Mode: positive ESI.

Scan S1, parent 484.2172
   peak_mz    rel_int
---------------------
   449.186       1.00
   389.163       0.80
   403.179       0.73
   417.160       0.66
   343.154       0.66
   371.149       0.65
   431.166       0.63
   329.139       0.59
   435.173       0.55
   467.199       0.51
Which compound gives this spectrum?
Ion formula C23H34NO10+; adduct and structure open. Observed at 6.2 min.

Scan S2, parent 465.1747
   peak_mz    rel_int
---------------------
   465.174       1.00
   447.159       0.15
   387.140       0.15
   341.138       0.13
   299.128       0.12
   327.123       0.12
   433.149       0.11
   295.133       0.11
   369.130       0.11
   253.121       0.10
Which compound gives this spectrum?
Tentative composition C23H29O10+. Confidence 0.67. Observed at 6.2 min.
Peak assignments: 465.174 C23H29O10+ (precursor); 433.149 C22H25O9+; 341.138 C20H21O5+; 327.123 C19H19O5+; 299.128 C18H19O4+; 295.133 C19H19O3+; 253.121 C17H17O2+

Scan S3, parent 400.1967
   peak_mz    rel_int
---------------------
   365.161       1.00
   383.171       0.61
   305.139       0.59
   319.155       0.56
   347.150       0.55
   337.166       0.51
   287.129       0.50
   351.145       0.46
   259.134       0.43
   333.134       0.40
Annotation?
Likely formula C19H26O8 ([M+NH4]+, ion C19H30NO8+). Confidence 0.96. Observed at 6.0 min.
Peak assignments: 347.150 C19H23O6+; 319.155 C18H23O5+; 305.139 C17H21O5+; 287.129 C17H19O4+; 259.134 C16H19O3+

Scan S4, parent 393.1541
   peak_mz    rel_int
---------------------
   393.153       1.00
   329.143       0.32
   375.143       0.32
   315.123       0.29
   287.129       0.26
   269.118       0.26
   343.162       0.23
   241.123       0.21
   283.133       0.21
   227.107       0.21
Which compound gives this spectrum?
Likely formula C20H24O8 ([M+H]+, ion C20H25O8+). Confidence 0.90. Observed at 6.1 min.
Peak assignments: 393.153 C20H25O8+ (precursor); 375.143 C20H23O7+; 315.123 C18H19O5+; 287.129 C17H19O4+; 283.133 C18H19O3+; 269.118 C17H17O3+; 241.123 C16H17O2+; 227.107 C15H15O2+

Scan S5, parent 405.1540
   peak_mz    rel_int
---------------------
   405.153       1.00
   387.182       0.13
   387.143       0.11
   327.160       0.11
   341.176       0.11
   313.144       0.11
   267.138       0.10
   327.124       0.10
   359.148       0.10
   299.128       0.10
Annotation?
Tentative composition C21H25O8+. This scan alone may not settle the call. Confidence 0.77. Observed at 6.1 min.
Peak assignments: 405.153 C21H25O8+ (precursor); 387.143 C21H23O7+; 359.148 C20H23O6+; 327.160 C20H23O4+; 327.124 C19H19O5+; 313.144 C19H21O4+; 299.128 C18H19O4+; 267.138 C18H19O2+

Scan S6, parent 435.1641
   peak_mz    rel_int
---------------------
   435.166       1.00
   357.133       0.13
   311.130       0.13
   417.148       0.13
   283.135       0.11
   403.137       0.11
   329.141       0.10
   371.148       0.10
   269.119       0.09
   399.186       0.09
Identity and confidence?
Ion formula C22H27O9+; adduct and structure open. This scan alone may not settle the call. Observed at 6.1 min.

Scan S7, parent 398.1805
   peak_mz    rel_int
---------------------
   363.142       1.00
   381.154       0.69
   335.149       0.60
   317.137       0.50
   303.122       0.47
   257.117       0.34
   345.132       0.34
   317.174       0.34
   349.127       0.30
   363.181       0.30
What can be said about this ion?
Likely formula C19H24O8 ([M+NH4]+, ion C19H28NO8+). Confidence 0.98. Observed at 5.8 min.
Peak assignments: 381.154 C19H25O8+; 349.127 C18H21O7+; 335.149 C18H23O6+; 317.137 C18H21O5+; 257.117 C16H17O3+

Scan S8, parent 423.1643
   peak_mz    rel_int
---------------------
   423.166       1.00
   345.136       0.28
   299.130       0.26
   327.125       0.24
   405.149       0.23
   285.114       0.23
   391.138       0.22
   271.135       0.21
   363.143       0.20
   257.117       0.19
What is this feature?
Likely formula C21H26O9 ([M+H]+, ion C21H27O9+). This scan alone may not settle the call. Confidence 0.84. Observed at 6.2 min.
Peak assignments: 423.166 C21H27O9+ (precursor); 391.138 C20H23O8+; 363.143 C19H23O7+; 257.117 C16H17O3+

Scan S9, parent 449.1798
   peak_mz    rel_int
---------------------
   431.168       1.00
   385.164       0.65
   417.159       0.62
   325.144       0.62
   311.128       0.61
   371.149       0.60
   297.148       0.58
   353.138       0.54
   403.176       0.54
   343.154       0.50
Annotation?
Likely formula C23H28O9 ([M+H]+, ion C23H29O9+). Confidence 0.82. Observed at 6.2 min.
Peak assignments: 403.176 C22H27O7+; 385.164 C22H25O6+; 371.149 C21H23O6+; 353.138 C21H21O5+; 343.154 C20H23O5+; 325.144 C20H21O4+; 311.128 C19H19O4+; 297.148 C19H21O3+

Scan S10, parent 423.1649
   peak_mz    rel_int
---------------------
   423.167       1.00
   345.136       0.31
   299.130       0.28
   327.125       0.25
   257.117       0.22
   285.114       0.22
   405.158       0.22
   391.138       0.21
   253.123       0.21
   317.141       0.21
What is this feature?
Ion formula C21H27O9+; adduct and structure open. This scan alone may not settle the call. Observed at 6.1 min.

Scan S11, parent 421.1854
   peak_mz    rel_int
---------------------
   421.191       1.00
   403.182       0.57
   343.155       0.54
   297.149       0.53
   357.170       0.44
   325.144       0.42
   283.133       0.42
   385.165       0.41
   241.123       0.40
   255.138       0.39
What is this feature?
Likely formula C22H28O8 ([M+H]+, ion C22H29O8+). Confidence 0.91. Observed at 6.1 min.
Peak assignments: 421.191 C22H29O8+ (precursor); 385.165 C22H25O6+; 357.170 C21H25O5+; 343.155 C20H23O5+; 325.144 C20H21O4+; 297.149 C19H21O3+; 283.133 C18H19O3+; 255.138 C17H19O2+; 241.123 C16H17O2+

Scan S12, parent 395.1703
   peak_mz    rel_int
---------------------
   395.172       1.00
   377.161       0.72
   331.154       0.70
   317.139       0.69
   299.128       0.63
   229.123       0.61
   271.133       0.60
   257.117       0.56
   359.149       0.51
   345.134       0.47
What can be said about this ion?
Likely formula C20H26O8 ([M+H]+, ion C20H27O8+). Confidence 0.97. Observed at 5.9 min.
Peak assignments: 395.172 C20H27O8+ (precursor); 359.149 C20H23O6+; 345.134 C19H21O6+; 331.154 C19H23O5+; 317.139 C18H21O5+; 299.128 C18H19O4+; 271.133 C17H19O3+; 257.117 C16H17O3+; 229.123 C15H17O2+

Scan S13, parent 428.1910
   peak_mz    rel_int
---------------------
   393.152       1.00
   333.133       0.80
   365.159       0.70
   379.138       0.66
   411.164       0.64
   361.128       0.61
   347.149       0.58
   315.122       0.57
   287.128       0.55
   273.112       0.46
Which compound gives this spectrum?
Likely formula C20H26O9 ([M+NH4]+, ion C20H30NO9+). Confidence 0.96. Observed at 6.2 min.
Peak assignments: 411.164 C20H27O9+; 379.138 C19H23O8+; 365.159 C19H25O7+; 361.128 C19H21O7+; 347.149 C19H23O6+; 333.133 C18H21O6+; 315.122 C18H19O5+; 287.128 C17H19O4+

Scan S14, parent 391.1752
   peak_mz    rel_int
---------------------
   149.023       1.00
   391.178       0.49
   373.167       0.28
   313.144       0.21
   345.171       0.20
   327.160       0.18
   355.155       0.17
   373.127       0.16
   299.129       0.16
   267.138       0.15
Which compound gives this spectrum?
Likely formula C21H26O7 ([M+H]+, ion C21H27O7+). Confidence 0.75. Observed at 5.9 min.
Peak assignments: 391.178 C21H27O7+ (precursor); 355.155 C21H23O5+; 345.171 C20H25O5+; 327.160 C20H23O4+; 313.144 C19H21O4+; 299.129 C18H19O4+; 267.138 C18H19O2+; 149.023 C8H5O3+
Ranked candidates for C21H26O7 [M+H]+: Salvinorin B, COC(=O)C1CC(O)C(=O)C2C1(C)CCC1C(=O)OC(c3ccoc3)CC12C 24%; C=C1CC23CC1(O)CCC2C12C=COC(O1)C(C)(C(=O)OC)C2C3C(=O)OC 10%; CCOC(=O)C1CC(O)CC2C1C1CC3(OC(c4ccoc4)CC23C)C(=O)O1 6%; other 60%

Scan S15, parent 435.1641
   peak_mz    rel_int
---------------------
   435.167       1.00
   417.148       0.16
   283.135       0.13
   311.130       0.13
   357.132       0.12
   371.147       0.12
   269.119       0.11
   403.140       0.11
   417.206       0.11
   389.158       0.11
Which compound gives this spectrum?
Likely metal adduct ion. Confidence 0.58. Observed at 6.0 min.

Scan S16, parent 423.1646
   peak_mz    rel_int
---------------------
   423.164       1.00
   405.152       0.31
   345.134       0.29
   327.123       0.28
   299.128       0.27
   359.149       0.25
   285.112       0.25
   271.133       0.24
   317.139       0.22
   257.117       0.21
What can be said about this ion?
Ion formula C21H27O9+; adduct and structure open. Confidence 1.00. Observed at 6.0 min.
Peak assignments: 423.164 C21H27O9+ (precursor); 359.149 C20H23O6+; 345.134 C19H21O6+; 327.123 C19H19O5+; 317.139 C18H21O5+; 299.128 C18H19O4+; 285.112 C17H17O4+; 271.133 C17H19O3+; 257.117 C16H17O3+

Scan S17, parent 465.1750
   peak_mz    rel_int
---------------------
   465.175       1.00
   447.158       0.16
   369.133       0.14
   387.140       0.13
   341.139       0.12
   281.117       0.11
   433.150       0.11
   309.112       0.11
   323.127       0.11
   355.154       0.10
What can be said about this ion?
Likely metal adduct ion. Confidence 0.57. Observed at 6.1 min.

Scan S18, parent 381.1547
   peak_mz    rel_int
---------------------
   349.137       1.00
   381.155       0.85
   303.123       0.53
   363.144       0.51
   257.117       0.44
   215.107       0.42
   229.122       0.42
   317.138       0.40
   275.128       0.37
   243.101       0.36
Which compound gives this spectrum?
Likely formula C19H24O8 ([M+H]+, ion C19H25O8+). Confidence 0.93. Observed at 6.1 min.
Peak assignments: 381.155 C19H25O8+ (precursor); 363.144 C19H23O7+; 317.138 C18H21O5+; 303.123 C17H19O5+; 275.128 C16H19O4+; 257.117 C16H17O3+; 243.101 C15H15O3+; 229.122 C15H17O2+; 215.107 C14H15O2+

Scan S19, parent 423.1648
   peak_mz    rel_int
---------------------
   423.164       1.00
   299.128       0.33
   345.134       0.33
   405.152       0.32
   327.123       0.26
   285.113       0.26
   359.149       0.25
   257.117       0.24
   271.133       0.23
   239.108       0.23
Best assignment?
Likely formula C21H26O9 ([M+H]+, ion C21H27O9+). Confidence 0.88. Observed at 5.9 min.
Peak assignments: 423.164 C21H27O9+ (precursor); 359.149 C20H23O6+; 345.134 C19H21O6+; 327.123 C19H19O5+; 299.128 C18H19O4+; 285.113 C17H17O4+; 271.133 C17H19O3+; 257.117 C16H17O3+

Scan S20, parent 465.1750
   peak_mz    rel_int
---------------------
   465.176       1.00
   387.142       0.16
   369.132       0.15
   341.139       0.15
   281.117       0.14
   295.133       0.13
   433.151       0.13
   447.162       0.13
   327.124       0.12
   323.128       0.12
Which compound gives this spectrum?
Likely metal adduct ion. Confidence 0.57. Observed at 5.9 min.

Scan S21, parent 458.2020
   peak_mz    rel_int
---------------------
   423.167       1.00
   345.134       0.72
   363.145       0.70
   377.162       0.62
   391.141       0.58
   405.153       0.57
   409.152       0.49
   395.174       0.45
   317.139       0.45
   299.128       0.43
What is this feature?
Likely formula C21H28O10 ([M+NH4]+, ion C21H32NO10+). Confidence 0.97. Observed at 5.8 min.
Peak assignments: 405.153 C21H25O8+; 363.145 C19H23O7+; 345.134 C19H21O6+; 317.139 C18H21O5+; 299.128 C18H19O4+

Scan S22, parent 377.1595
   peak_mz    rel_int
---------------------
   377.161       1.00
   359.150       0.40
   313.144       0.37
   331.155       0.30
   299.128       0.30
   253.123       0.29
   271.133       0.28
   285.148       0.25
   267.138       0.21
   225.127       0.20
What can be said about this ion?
Likely formula C20H24O7 ([M+H]+, ion C20H25O7+). Confidence 0.75. Observed at 5.8 min.
Peak assignments: 377.161 C20H25O7+ (precursor); 331.155 C19H23O5+; 313.144 C19H21O4+; 299.128 C18H19O4+; 285.148 C18H21O3+; 271.133 C17H19O3+; 267.138 C18H19O2+; 253.123 C17H17O2+; 225.127 C16H17O+
Ranked candidates for C20H24O7 [M+H]+: Ailanthone, C=C1C(O)C2(O)OCC34C(CC5C(C)=CC(=O)C(O)C5(C)C23)OC(=O)CC14 7%; CC1C(=O)OC2CC34C5CC(C(C)(C)C)C36CC(=O)OC6OC4(C(=O)O5)C21 5%; Shinjudilactone, CC1=CC(=O)C(O)C2(C)C1CC1OC(=O)CC3C(C)C4(O)C(=O)OCC13C42 5%; other 83%

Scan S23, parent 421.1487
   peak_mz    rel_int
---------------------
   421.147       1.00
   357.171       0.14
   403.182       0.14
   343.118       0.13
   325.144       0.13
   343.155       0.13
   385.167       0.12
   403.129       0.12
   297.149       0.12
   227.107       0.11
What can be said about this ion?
Ion formula C21H25O9+; adduct and structure open. This scan alone may not settle the call. Confidence 0.90. Observed at 5.9 min.
Peak assignments: 421.147 C21H25O9+ (precursor); 343.118 C19H19O6+; 325.144 C20H21O4+; 297.149 C19H21O3+; 227.107 C15H15O2+

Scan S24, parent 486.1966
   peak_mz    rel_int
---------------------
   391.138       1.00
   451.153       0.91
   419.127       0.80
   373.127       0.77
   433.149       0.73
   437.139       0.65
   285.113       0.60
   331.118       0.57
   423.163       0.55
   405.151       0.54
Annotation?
Ion formula C22H32NO11+; adduct and structure open. Observed at 5.9 min.

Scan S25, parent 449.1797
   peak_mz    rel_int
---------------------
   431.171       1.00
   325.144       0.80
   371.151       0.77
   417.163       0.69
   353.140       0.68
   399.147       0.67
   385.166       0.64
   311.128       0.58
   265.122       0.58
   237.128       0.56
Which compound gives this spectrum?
Likely metal adduct ion. Confidence 0.62. Observed at 5.9 min.

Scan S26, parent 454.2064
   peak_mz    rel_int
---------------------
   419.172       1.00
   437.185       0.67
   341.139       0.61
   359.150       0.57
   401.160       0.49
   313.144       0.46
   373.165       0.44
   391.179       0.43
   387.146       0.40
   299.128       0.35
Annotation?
Likely formula C22H28O9 ([M+NH4]+, ion C22H32NO9+). Observed at 6.1 min.

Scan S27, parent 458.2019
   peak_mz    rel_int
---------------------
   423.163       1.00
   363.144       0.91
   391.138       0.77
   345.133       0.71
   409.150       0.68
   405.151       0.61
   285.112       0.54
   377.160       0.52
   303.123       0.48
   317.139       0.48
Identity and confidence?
Likely formula C21H28O10 ([M+NH4]+, ion C21H32NO10+). Confidence 0.96. Observed at 6.2 min.
Peak assignments: 409.150 C20H25O9+; 391.138 C20H23O8+; 377.160 C20H25O7+; 363.144 C19H23O7+; 345.133 C19H21O6+; 317.139 C18H21O5+

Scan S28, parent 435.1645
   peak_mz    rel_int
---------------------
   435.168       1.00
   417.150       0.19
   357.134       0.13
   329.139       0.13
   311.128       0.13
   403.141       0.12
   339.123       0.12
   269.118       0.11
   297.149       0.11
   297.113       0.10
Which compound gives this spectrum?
Likely metal adduct ion. Confidence 0.58. Observed at 5.8 min.

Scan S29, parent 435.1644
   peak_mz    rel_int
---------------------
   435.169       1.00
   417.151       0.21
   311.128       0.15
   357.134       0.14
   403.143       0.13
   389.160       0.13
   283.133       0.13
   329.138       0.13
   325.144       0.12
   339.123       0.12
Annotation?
Likely metal adduct ion. Confidence 0.58. Observed at 5.7 min.

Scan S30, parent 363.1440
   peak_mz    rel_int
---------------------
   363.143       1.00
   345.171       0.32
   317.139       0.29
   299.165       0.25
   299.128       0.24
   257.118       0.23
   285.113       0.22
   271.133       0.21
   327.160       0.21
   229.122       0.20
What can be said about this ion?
Likely formula C19H22O7 ([M+H]+, ion C19H23O7+). Confidence 0.89. Observed at 5.9 min.
Peak assignments: 363.143 C19H23O7+ (precursor); 317.139 C18H21O5+; 299.128 C18H19O4+; 285.113 C17H17O4+; 271.133 C17H19O3+; 257.118 C16H17O3+; 229.122 C15H17O2+

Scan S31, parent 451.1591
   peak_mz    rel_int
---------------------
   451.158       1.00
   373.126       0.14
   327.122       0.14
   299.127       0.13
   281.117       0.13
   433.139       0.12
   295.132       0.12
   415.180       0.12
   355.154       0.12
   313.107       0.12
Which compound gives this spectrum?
Ion formula C22H27O10+; adduct and structure open. May be an in-source fragment. Confidence 0.95. Observed at 5.7 min.
Peak assignments: 451.158 C22H27O10+ (precursor); 355.154 C21H23O5+; 327.122 C19H19O5+; 313.107 C18H17O5+; 299.127 C18H19O4+; 295.132 C19H19O3+; 281.117 C18H17O3+

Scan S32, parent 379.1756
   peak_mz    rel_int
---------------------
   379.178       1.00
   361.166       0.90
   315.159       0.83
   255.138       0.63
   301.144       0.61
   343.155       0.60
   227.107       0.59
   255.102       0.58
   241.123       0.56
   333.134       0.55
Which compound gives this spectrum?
Likely formula C20H26O7 ([M+H]+, ion C20H27O7+). Confidence 0.90. Observed at 5.8 min.
Peak assignments: 379.178 C20H27O7+ (precursor); 343.155 C20H23O5+; 333.134 C18H21O6+; 315.159 C19H23O4+; 301.144 C18H21O4+; 255.138 C17H19O2+; 241.123 C16H17O2+; 227.107 C15H15O2+

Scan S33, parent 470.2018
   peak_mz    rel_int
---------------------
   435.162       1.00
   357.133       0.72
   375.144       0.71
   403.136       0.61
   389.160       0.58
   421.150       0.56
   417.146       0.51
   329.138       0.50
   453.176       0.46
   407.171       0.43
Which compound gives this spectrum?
Likely formula C22H28O10 ([M+NH4]+, ion C22H32NO10+). Confidence 0.97. Observed at 6.1 min.
Peak assignments: 453.176 C22H29O10+; 421.150 C21H25O9+; 407.171 C21H27O8+; 389.160 C21H25O7+; 375.144 C20H23O7+; 357.133 C20H21O6+; 329.138 C19H21O5+

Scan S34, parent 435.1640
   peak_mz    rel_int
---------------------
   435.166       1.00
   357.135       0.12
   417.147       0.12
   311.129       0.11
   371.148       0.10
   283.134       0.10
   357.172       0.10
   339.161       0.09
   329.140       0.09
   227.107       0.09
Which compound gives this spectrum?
Likely metal adduct ion. Confidence 0.58. Observed at 6.2 min.

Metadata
Source given for the study: environmental samples
MS platform: Q Exactive
Study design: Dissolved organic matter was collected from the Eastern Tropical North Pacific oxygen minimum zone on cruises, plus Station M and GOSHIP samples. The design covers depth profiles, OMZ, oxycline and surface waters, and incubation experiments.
Extract: solid phase extraction (PPL), methanol
Material: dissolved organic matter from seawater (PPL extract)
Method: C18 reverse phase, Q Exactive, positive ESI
Project: Lab ETNP 2017 and 2018
